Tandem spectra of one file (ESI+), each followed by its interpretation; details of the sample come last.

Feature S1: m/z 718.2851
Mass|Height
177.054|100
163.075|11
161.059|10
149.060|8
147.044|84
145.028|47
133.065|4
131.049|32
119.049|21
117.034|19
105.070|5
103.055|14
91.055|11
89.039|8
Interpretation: Tentative composition C39H44NO12+. Confidence 0.63. Collision energy 27.5.
Assigned peaks: 177.054 C10H9O3+ | 163.075 C10H11O2+ | 161.059 C10H9O2+ | 149.060 C9H9O2+ | 147.044 C9H7O2+ | 145.028 C9H5O2+ | 133.065 C9H9O+ | 131.049 C9H7O+ | 119.049 C8H7O+ | 117.034 C8H5O+ | 105.070 C8H9+ | 103.055 C8H7+ | 91.055 C7H7+ | 89.039 C7H5+

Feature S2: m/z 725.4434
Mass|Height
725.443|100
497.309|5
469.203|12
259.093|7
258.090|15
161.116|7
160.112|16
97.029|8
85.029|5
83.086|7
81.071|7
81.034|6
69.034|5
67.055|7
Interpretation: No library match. Formula: undetermined. Small ions: 160.112 C11H14N+, 97.029 C5H5O2+, 85.029 C4H5O2+, 83.086 C6H11+, 81.034 C5H5O+. Collision energy 27.5.

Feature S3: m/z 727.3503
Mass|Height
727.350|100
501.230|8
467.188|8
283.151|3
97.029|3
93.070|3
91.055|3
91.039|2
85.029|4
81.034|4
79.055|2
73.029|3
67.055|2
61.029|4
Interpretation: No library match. Formula candidates: C34H56NaO15+ (86% of fragment height). Small ions: 97.029 C5H5O2+, 93.070 C7H9+, 91.055 C7H7+, 91.039 C3H7O3+, 85.029 C4H5O2+, 81.034 C5H5O+, 79.055 C6H7+, 73.029 C3H5O2+. Collision energy 27.5.

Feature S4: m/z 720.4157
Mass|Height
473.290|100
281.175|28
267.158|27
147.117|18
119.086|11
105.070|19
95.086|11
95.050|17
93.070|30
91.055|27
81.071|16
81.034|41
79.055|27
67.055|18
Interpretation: Tentative composition C35H62NO14+. Confidence 0.81. Collision energy 27.5.
Assigned peaks: 281.175 C16H25O4+ | 267.158 C15H23O4+ | 147.117 C11H15+ | 119.086 C9H11+ | 105.070 C8H9+ | 95.086 C7H11+ | 95.050 C6H7O+ | 93.070 C7H9+ | 91.055 C7H7+ | 81.071 C6H9+ | 81.034 C5H5O+ | 79.055 C6H7+ | 67.055 C5H7+

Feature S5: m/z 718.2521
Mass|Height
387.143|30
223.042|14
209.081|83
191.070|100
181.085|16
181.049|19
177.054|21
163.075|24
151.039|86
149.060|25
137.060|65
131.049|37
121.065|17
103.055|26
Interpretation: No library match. Formula candidates: C24H49NO21P+ (100% of fragment height); C29H45NNaO18+ (100% of fragment height). Small ions: 121.065 C8H9O+, 103.055 C8H7+. Collision energy 27.5.

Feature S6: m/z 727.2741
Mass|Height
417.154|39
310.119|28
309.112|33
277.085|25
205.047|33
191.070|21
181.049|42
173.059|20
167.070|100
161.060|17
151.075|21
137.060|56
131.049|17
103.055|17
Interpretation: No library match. Formula candidates: C39H44NaO12+ (100% of fragment height). Small ions: 103.055 C8H7+. Collision energy 27.5.

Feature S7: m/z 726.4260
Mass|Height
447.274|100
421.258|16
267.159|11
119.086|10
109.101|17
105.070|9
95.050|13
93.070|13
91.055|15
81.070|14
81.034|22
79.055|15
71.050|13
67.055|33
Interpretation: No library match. Formula candidates: C38H66NO8P2+ (96% of fragment height). Small ions: 119.086 C9H11+, 109.101 C8H13+, 105.070 C8H9+, 95.050 C6H7O+, 93.070 C7H9+, 91.055 C7H7+, 81.070 C6H9+, 81.034 C5H5O+, 79.055 C6H7+, 71.050 C4H7O+, 67.055 C5H7+. Collision energy 27.5.

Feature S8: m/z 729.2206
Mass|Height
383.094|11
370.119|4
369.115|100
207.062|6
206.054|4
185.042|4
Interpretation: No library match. Formula candidates: C30H42NaO19+ (100% of fragment height). Collision energy 27.5.

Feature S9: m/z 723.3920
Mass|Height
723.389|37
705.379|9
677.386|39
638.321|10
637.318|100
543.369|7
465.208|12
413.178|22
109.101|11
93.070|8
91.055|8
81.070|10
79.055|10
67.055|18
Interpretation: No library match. Formula: undetermined. Losses from the precursor: CH2O2 to 677.386. Small ions: 109.101 C8H13+, 93.070 C7H9+, 91.055 C7H7+, 81.070 C6H9+, 79.055 C6H7+, 67.055 C5H7+. Collision energy 27.5.

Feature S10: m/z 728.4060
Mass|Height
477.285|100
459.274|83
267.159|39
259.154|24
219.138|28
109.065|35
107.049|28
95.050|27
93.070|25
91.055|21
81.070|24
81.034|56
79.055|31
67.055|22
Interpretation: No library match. Formula: undetermined. Small ions: 109.065 C7H9O+, 107.049 C7H7O+, 95.050 C6H7O+, 93.070 C7H9+, 91.055 C7H7+, 81.070 C6H9+, 81.034 C5H5O+, 79.055 C6H7+. Collision energy 27.5.

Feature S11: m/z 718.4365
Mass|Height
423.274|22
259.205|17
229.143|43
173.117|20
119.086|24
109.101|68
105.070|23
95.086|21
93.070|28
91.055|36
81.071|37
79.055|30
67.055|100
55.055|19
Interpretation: Ion C36H64NO13+, likely [M+NH4]+ of C36H60O13; structure open. Confidence 0.76. Collision energy 27.5.
Assigned peaks: 423.274 C24H39O6+ | 259.205 C18H27O+ | 229.143 C12H21O4+ | 173.117 C9H17O3+ | 119.086 C9H11+ | 109.101 C8H13+ | 105.070 C8H9+ | 95.086 C7H11+ | 93.070 C7H9+ | 91.055 C7H7+ | 81.071 C6H9+ | 79.055 C6H7+ | 67.055 C5H7+ | 55.055 C4H7+

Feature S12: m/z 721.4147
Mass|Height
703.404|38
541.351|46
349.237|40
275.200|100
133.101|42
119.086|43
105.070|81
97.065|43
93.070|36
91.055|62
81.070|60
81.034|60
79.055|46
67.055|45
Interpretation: Ion C39H61O12+, likely [M+H]+ of C39H60O12; structure open. Confidence 0.75. Collision energy 27.5.
Assigned peaks: 703.404 C39H59O11+ (loss of H2O) | 541.351 C33H49O6+ (loss of C6H12O6) | 349.237 C21H33O4+ | 275.200 C18H27O2+ | 133.101 C10H13+ | 119.086 C9H11+ | 105.070 C8H9+ | 97.065 C6H9O+ | 93.070 C7H9+ | 91.055 C7H7+ | 81.070 C6H9+ | 81.034 C5H5O+ | 79.055 C6H7+ | 67.055 C5H7+

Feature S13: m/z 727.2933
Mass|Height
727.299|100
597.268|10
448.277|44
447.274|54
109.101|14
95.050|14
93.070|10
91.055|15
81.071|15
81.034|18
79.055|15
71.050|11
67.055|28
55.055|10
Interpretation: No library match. Formula: undetermined. Small ions: 109.101 C8H13+, 95.050 C6H7O+, 93.070 C7H9+, 91.055 C7H7+, 81.071 C6H9+, 81.034 C5H5O+, 79.055 C6H7+. Collision energy 27.5.

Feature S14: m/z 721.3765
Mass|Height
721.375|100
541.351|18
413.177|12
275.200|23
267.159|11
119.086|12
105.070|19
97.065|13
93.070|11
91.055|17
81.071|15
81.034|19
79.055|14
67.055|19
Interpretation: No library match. Formula candidates: C36H58NaO13+ (92% of fragment height); C33H57N2O15+ (92% of fragment height). Small ions: 119.086 C9H11+, 105.070 C8H9+, 97.065 C6H9O+, 93.070 C7H9+, 91.055 C7H7+, 81.071 C6H9+, 81.034 C5H5O+, 79.055 C6H7+, 67.055 C5H7+. Collision energy 27.5.

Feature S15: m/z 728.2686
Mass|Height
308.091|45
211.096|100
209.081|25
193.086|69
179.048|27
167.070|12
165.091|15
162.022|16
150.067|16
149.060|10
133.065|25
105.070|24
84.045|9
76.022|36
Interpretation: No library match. Formula candidates: C32H46N3O14S+ (100% of fragment height). Small ions: 105.070 C8H9+, 84.045 C4H6NO+. Collision energy 27.5.

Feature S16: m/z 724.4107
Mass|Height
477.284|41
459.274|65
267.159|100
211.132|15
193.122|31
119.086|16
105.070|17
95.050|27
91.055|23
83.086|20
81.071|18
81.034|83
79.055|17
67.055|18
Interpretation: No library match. Formula: undetermined. Small ions: 119.086 C9H11+, 105.070 C8H9+, 95.050 C6H7O+, 91.055 C7H7+, 83.086 C6H11+, 81.071 C6H9+, 81.034 C5H5O+, 79.055 C6H7+, 67.055 C5H7+. Collision energy 27.5.

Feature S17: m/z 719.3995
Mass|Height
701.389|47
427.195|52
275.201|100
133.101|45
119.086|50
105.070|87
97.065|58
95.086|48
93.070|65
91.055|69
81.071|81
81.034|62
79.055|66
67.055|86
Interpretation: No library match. Formula: undetermined. Losses from the precursor: H2O to 701.389. Small ions: 133.101 C10H13+, 119.086 C9H11+, 105.070 C8H9+, 97.065 C6H9O+, 95.086 C7H11+, 93.070 C7H9+, 91.055 C7H7+, 81.071 C6H9+, 81.034 C5H5O+, 79.055 C6H7+. Collision energy 27.5.

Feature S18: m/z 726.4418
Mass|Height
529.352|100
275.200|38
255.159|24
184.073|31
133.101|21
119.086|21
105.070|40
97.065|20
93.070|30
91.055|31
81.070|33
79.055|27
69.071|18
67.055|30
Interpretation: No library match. Formula candidates: C38H64NO12+ (91% of fragment height). Small ions: 133.101 C10H13+, 119.086 C9H11+, 105.070 C8H9+, 97.065 C6H9O+, 93.070 C7H9+, 91.055 C7H7+, 81.070 C6H9+, 79.055 C6H7+, 69.071 C5H9+. Collision energy 27.5.

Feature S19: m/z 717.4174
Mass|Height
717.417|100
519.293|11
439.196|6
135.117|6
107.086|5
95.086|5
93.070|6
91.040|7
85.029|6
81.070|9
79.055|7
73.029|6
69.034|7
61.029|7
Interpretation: Ion C38H62NaO11+, likely [M+Na]+ of C38H62O11; structure open. Confidence 0.73. Collision energy 27.5.
Assigned peaks: 717.417 C38H62NaO11+ (precursor) | 519.293 C27H44NaO8+ (loss of C11H18O3) | 135.117 C10H15+ | 107.086 C8H11+ | 95.086 C7H11+ | 93.070 C7H9+ | 91.040 C3H7O3+ | 85.029 C4H5O2+ | 81.070 C6H9+ | 79.055 C6H7+ | 73.029 C3H5O2+ | 69.034 C4H5O+ | 61.029 C2H5O2+

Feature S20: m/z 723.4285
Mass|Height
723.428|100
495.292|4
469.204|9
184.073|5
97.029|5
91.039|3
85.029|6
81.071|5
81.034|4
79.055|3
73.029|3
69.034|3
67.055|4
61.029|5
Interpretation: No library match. Formula: undetermined. Small ions: 97.029 C5H5O2+, 91.039 C3H7O3+, 85.029 C4H5O2+, 81.071 C6H9+, 81.034 C5H5O+, 79.055 C6H7+, 73.029 C3H5O2+. Collision energy 27.5.

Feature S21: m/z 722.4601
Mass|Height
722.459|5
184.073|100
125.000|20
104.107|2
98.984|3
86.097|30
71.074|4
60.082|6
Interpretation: Likely the lipid PC 28:2;O3 (C36H68NO11P, [M+H]+). Confidence 0.70. Collision energy 27.5.
Assigned peaks: 722.459 C36H69NO11P+ (precursor) | 184.073 C5H15NO4P+ | 125.000 C2H6O4P+ | 86.097 C5H12N+ | 60.082 C3H10N+

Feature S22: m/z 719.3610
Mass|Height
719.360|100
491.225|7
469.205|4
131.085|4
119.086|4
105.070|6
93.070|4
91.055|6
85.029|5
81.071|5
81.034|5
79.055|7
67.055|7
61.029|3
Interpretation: Tentative composition C36H56NaO13+. Confidence 0.65. Collision energy 27.5.
Assigned peaks: 719.360 C36H56NaO13+ (precursor) | 491.225 C24H36NaO9+ | 469.205 C21H34NaO10+ | 131.085 C10H11+ | 119.086 C9H11+ | 105.070 C8H9+ | 93.070 C7H9+ | 91.055 C7H7+ | 85.029 C4H5O2+ | 81.071 C6H9+ | 81.034 C5H5O+ | 79.055 C6H7+ | 67.055 C5H7+ | 61.029 C2H5O2+

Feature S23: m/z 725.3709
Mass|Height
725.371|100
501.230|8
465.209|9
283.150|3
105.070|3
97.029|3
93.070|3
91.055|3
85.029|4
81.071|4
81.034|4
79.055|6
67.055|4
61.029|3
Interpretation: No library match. Formula candidates: C32H57N2O16+ (86% of fragment height). Small ions: 105.070 C8H9+, 97.029 C5H5O2+, 93.070 C7H9+, 91.055 C7H7+, 85.029 C4H5O2+, 81.071 C6H9+, 81.034 C5H5O+, 79.055 C6H7+. Collision energy 27.5.

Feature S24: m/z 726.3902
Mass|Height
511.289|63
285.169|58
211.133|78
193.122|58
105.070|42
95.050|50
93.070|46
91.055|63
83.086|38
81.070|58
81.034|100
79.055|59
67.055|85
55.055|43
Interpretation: Tentative composition C33H60NO16+. Confidence 0.51. Collision energy 27.5.
Assigned peaks: 285.169 C15H25O5+ | 211.133 C12H19O3+ | 193.122 C12H17O2+ | 105.070 C8H9+ | 95.050 C6H7O+ | 93.070 C7H9+ | 91.055 C7H7+ | 83.086 C6H11+ | 81.070 C6H9+ | 81.034 C5H5O+ | 79.055 C6H7+ | 67.055 C5H7+ | 55.055 C4H7+

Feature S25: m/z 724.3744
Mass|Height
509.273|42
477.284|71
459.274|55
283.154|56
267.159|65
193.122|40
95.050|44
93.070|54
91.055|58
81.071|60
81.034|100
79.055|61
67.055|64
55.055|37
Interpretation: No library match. Formula: undetermined. Small ions: 95.050 C6H7O+, 93.070 C7H9+, 91.055 C7H7+, 81.071 C6H9+, 81.034 C5H5O+, 79.055 C6H7+. Collision energy 27.5.

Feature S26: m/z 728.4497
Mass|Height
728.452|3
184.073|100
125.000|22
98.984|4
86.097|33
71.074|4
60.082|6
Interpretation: Tentatively the lipid PS 32:4 (C38H66NO10P, [M+H]+). Confidence 0.67. Collision energy 27.5.
Assigned peaks: 728.452 C38H67NO10P+ (precursor) | 184.073 C5H15NO4P+ | 125.000 C2H6O4P+ | 86.097 C5H12N+ | 60.082 C3H10N+

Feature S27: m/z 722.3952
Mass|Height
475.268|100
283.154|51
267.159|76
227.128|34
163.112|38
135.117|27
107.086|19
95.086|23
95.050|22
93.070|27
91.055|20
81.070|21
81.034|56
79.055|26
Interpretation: Tentative composition C34H60NO15+. Confidence 0.63. Collision energy 27.5.
Assigned peaks: 283.154 C15H23O5+ | 267.159 C15H23O4+ | 227.128 C12H19O4+ | 163.112 C11H15O+ | 135.117 C10H15+ | 107.086 C8H11+ | 95.086 C7H11+ | 95.050 C6H7O+ | 93.070 C7H9+ | 91.055 C7H7+ | 81.070 C6H9+ | 81.034 C5H5O+ | 79.055 C6H7+

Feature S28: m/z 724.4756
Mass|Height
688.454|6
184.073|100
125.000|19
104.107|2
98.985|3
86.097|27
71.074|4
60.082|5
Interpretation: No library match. Formula candidates: C36H71NO11P+ (88% of fragment height); C41H67NNaO8+ (88% of fragment height). Assuming C36H71NO11P+: fragments: 688.454 C36H67NO9P+, 184.073 C5H15NO4P+, 125.000 C2H6O4P+, 86.097 C5H12N+, 60.082 C3H10N+. Collision energy 27.5.

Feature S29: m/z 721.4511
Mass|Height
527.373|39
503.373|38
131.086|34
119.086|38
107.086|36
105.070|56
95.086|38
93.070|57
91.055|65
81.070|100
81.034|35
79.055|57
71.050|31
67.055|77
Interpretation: Tentative composition C40H65O11+. Confidence 0.56. Collision energy 27.5.
Assigned peaks: 527.373 C33H51O5+ (loss of C7H14O6) | 503.373 C31H51O5+ | 131.086 C10H11+ | 119.086 C9H11+ | 107.086 C8H11+ | 105.070 C8H9+ | 95.086 C7H11+ | 93.070 C7H9+ | 91.055 C7H7+ | 81.070 C6H9+ | 81.034 C5H5O+ | 79.055 C6H7+ | 71.050 C4H7O+ | 67.055 C5H7+

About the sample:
Source given for the study: Stachyurus yunnanensis
Mass spectrometer: Q Exactive
Study: Reference metabolome of Stachyurus yunnanensis, several tissues, redundant spectra removed
